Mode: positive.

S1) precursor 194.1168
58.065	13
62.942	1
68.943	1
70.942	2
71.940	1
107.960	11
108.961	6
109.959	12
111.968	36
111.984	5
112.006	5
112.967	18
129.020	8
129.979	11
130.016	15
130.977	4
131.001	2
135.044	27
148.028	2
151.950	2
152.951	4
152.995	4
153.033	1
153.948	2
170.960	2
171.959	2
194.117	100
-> Ion formula probably C11H16NO2+. RT 6.9 min.

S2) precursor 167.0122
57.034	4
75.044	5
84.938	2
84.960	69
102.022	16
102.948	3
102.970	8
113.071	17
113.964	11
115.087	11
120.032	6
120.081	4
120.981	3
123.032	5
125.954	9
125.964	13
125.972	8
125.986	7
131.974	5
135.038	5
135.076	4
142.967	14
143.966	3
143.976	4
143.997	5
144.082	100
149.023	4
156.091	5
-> Likely calcium adduct ion: CaC5H7N2O2+. Estimated probability 0.60. RT 6.8 min.

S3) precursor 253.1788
56.965	2
57.070	18	C4H9+
66.078	2
69.034	9	C4H5O+
95.085	2
97.028	4
104.107	2
113.071	15
123.044	2
139.075	2
141.054	54	C7H9O3+
171.021	9
171.044	8
171.959	2
179.106	15	C11H15O2+ (C4H10O lost)
184.037	3
187.016	3
188.928	2
189.017	3
189.033	2
189.054	20
197.117	100	C11H17O3+ (C4H8 lost)
207.029	2
207.065	4
212.032	7
212.071	2
-> Likely formula C15H24O3 ([M+H]+, ion C15H25O3+). Estimated probability 0.83. RT 6.8 min.

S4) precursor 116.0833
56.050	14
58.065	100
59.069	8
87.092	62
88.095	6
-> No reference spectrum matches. Formula: undetermined. Small ions: 58.065 C3H8N+, 56.050 C3H6N+. RT 7.0 min.

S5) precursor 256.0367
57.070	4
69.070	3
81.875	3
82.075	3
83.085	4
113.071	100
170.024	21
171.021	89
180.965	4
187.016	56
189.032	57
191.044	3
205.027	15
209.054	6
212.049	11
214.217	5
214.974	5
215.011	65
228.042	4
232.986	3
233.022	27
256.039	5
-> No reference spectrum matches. Formula: undetermined. Precursor loses CO2 to 212.049. Small ions: 113.071 C5H9N2O+. RT 6.9 min.

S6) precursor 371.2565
81.070	5	C6H9+
95.085	5	C7H11+
97.065	8	C6H9O+
101.059	4	C5H9O2+
107.085	4	C8H11+
121.101	5	C9H13+
129.055	6	C6H9O3+
135.117	6	C10H15+
137.068	4
145.101	4	C11H13+
147.065	4
147.081	4	C10H11O+
149.132	4	C11H17+
153.091	4	C9H13O2+
157.101	4	C12H13+
159.116	4	C12H15+
161.096	11	C11H13O+
163.112	6	C11H15O+
175.112	8	C12H15O+
175.148	5	C13H19+
199.147	5	C15H19+
217.158	11	C15H21O+
234.040	6
235.169	74	C15H23O2+
329.084	13
335.236	9	C24H31O+ (2 H2O lost)
353.247	20	C24H33O2+ (H2O lost)
371.257	100	precursor
-> [M+H]+ of C24H34O3; best candidate, uncertain: 3-oxochola-4,6-dien-24-oate, CC(CCC(=O)O)C1CCC2C3C=CC4=CC(=O)CCC4(C)C3CCC12C. Likely class: Steroids and steroid derivatives. Estimated probability 0.63. RT 7.0 min.
Candidates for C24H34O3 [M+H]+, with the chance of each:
  3-oxochola-4,6-dien-24-oate, CC(CCC(=O)O)C1CCC2C3C=CC4=CC(=O)CCC4(C)C3CCC12C (0.63)
  CC(CCC(=O)O)C1CCC2C3C=CC4=CCCC(=O)C4(C)C3CCC12C (0.08)
  CC(CC(=O)O)C1CCC2C3C=CC4=CC(=O)CC(C)C4(C)C3CCC12C (0.05)
  none of these (0.24)

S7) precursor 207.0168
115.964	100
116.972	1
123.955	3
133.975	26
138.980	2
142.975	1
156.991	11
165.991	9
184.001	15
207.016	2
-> Likely inorganic or metal-containing ion. Estimated probability 0.80. RT 7.0 min.

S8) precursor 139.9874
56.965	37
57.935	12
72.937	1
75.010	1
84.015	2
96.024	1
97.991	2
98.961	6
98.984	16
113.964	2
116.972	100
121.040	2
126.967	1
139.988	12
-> Likely inorganic or metal-containing ion. Estimated probability 0.80. RT 6.8 min.

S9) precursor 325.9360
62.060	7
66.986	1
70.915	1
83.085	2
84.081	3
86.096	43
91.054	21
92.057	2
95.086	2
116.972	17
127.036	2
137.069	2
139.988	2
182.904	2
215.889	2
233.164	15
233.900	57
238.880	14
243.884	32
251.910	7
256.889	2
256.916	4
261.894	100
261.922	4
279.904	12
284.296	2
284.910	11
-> Likely inorganic or metal-containing ion. Estimated probability 0.80. RT 6.9 min.

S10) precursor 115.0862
56.050	3	C3H6N+ (C2H5NO lost)
58.065	21	C3H8N+ (C2H3NO lost)
87.092	14	C4H11N2+ (CO lost)
115.087	100	precursor
-> Likely formula C5H10N2O ([M+H]+, ion C5H11N2O+). Estimated probability 0.90. RT 6.9 min.
Candidates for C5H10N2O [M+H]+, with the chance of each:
  1,3-Dimethyl-2-imidazolidinone, CN1CCN(C)C1=O (0.34)
  1-methylpiperazin-2-one, CN1CCNCC1=O (0.07)
  none of these (0.59)

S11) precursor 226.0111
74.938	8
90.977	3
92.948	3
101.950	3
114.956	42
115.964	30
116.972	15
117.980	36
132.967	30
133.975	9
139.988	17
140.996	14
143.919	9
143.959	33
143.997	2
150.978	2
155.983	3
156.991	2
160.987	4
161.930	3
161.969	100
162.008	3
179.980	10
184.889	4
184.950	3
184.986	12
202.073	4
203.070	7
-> Likely inorganic or metal-containing ion. Estimated probability 0.80. RT 6.8 min.

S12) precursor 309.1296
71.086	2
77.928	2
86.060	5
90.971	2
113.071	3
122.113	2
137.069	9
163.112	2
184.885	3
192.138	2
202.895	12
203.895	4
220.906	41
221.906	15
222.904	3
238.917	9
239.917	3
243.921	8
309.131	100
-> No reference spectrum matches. Formula: undetermined. Small ions: 163.112 C11H15O+, 113.071 C5H9N2O+, 86.060 C4H8NO+. RT 6.8 min.

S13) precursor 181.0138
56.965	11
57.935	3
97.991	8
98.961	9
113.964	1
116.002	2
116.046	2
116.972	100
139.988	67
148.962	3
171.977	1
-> Likely inorganic or metal-containing ion. Estimated probability 0.80. RT 7.0 min.

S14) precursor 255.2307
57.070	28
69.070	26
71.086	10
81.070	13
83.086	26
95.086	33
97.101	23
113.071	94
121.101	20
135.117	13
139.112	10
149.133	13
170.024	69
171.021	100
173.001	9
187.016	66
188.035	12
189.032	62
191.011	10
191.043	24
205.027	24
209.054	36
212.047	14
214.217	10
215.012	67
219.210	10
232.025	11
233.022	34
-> Ion formula C16H31O2+; adduct and structure open. Some main peaks are unassigned, so the spectrum may be mixed. RT 6.9 min.

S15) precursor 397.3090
63.026	4
81.070	5	C6H9+
85.064	5	C5H9O+
90.977	6
95.086	10	C7H11+
97.101	5	C7H13+
105.070	5	C8H9+
107.086	6	C8H11+
109.101	12	C8H13+
115.964	29
119.085	11	C9H11+
135.117	5	C10H15+
137.069	31
145.101	19	C11H13+
159.117	21	C12H15+
161.132	6	C12H17+
173.132	9	C13H17+
174.803	4
199.147	11	C15H19+
213.164	11	C16H21+
215.177	6
227.179	8	C17H23+
241.194	9
255.210	10	C19H27+
270.987	19
300.996	11
357.144	10
397.309	100	precursor
-> Ion formula C27H41O2+; adduct and structure open. A better scan would help confirm this. Estimated probability 0.92. RT 6.8 min.

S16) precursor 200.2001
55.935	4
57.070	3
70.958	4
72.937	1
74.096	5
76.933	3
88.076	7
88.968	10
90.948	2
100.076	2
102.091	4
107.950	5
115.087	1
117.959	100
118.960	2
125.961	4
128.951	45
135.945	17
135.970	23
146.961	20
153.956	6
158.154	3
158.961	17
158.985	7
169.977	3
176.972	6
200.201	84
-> Ion formula C12H26NO+; adduct and structure open. Some main peaks are unassigned, so the spectrum may be mixed. RT 6.8 min.

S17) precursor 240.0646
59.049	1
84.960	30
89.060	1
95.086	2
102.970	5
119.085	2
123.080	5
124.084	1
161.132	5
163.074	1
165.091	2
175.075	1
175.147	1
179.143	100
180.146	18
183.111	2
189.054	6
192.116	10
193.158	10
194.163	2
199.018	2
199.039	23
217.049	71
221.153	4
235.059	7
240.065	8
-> Likely calcium adduct ion: CaC8H14N3O3+. A better scan would help confirm this. Estimated probability 0.82. RT 7.0 min.

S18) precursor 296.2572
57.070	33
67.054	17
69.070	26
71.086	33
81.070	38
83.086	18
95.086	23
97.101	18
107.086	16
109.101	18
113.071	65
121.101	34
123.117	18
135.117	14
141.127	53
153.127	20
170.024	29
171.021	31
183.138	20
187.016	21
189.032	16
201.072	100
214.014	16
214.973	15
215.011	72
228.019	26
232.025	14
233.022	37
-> Ion formula C18H34NO2+; adduct and structure open. A better scan would help confirm this. Some main peaks are unassigned, so the spectrum may be mixed. RT 7.0 min.

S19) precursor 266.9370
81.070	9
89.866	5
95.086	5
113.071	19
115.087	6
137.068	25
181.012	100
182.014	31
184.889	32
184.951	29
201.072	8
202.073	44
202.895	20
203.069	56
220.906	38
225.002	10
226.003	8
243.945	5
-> Likely inorganic or metal-containing ion. A better scan would help confirm this. Estimated probability 0.78. RT 6.9 min.

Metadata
Species: Ursus thibetanus
Instrument: Q Exactive
Preparation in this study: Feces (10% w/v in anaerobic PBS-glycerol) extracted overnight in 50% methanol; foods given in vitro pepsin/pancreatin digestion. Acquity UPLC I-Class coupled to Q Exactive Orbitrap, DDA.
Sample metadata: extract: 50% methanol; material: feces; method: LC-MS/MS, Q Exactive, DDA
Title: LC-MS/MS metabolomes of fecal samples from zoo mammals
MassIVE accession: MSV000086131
